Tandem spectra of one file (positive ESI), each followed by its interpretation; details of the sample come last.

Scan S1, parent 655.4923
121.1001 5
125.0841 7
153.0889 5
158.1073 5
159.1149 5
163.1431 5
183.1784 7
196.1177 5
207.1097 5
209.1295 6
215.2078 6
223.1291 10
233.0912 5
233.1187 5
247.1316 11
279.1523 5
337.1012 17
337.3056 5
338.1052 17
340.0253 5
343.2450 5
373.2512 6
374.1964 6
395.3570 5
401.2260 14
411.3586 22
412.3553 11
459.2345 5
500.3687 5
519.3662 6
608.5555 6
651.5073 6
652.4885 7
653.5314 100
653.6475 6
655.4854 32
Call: Fragments with one fitting formula: 163.1431 C7H19N2O2+, 121.1001 C9H13+. Observed at 10.6 min.

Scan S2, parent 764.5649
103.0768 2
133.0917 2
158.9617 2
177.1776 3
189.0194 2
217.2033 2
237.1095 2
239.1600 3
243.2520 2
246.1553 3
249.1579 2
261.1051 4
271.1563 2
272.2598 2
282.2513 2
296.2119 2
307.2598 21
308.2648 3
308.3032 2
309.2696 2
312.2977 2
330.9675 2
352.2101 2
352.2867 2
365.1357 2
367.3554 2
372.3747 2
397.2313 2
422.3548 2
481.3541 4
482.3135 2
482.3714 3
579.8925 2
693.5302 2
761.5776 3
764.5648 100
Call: Composition C42H79NNaO9+; not identified further. This ion alone may not settle the call. Observed at 10.9 min.

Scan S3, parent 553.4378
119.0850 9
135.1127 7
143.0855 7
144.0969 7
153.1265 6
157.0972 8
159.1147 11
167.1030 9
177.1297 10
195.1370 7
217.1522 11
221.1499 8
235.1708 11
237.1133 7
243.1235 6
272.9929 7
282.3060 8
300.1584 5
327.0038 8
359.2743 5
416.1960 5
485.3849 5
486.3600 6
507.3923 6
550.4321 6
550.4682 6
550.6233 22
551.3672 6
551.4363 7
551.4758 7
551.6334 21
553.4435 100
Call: Fragments with one fitting formula: 143.0855 C11H11+, 119.0850 C9H11+. Observed at 10.9 min.

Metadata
Organism: Homo sapiens
Acquired on: maXis
Study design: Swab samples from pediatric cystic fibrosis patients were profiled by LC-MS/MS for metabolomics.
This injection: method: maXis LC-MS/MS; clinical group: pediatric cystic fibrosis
Dataset: Pediatric CF samples
Keywords: Cystic fibrosis, pediatric
